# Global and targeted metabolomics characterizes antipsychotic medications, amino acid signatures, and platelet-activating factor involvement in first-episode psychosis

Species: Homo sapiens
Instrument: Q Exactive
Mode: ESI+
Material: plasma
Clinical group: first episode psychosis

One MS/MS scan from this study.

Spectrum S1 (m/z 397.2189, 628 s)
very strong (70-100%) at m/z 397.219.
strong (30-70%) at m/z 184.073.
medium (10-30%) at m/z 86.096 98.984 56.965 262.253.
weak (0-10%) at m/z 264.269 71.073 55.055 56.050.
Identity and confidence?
Small ions: 86.096 C5H12N+, 56.050 C3H6N+, 55.055 C4H7+.
